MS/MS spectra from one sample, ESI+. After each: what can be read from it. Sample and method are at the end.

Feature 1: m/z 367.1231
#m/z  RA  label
119.085  6  C9H11+
130.062  5
133.078  8
145.074  9
157.075  76  C10H9N2+
158.082  12
159.064  10
160.063  5
163.033  10  C8H7N2S+
164.040  9
165.046  11
167.059  5
185.071  100  C11H9N2O+
186.053  5
186.073  13
203.081  27  C11H11N2O2+
204.077  9  C10H10N3O2+
260.114  7
Call: Tentative composition C19H19N4O2S+. Another ion of the same compound would help confirm this. Elutes at 4.1 min.

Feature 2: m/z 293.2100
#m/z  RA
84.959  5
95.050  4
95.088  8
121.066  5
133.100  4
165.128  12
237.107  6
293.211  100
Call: The ion is C18H29O3+. This scan alone may not settle the call. Elutes at 6.0 min.

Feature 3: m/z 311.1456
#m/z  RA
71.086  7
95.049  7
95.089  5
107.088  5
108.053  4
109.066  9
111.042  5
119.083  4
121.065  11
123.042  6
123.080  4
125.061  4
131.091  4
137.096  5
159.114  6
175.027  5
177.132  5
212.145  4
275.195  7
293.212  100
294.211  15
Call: Tentative composition C14H24NaO6+. This spectrum alone may not be enough to confirm it. Some main peaks are unassigned, so the spectrum may be mixed. Elutes at 6.2 min.

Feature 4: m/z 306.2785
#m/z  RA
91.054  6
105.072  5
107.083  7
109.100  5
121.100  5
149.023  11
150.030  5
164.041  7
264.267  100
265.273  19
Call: The ion is C20H36NO+. Another ion of the same compound would help confirm this. Elutes at 7.0 min.

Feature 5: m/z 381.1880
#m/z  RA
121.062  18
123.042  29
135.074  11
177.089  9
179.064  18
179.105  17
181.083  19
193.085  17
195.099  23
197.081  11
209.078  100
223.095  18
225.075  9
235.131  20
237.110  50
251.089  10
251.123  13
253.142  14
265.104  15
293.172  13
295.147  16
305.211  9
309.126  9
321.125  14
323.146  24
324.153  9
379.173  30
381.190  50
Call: Neutral losses: C6H10O4 to 235.131. Candidate ion formulas, none certain: C18H30NaO7+, score 0.14. Elutes at 10.5 min.

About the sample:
Organism: Diceros bicornis
MS platform: maXis
Preparation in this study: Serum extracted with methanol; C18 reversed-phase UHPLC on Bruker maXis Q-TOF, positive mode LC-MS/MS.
Material: serum
Extract: methanol
Treatment: digested
Study: SD Zoo - Rhino serum - 2020
Keywords: Rhino, serum metabolome
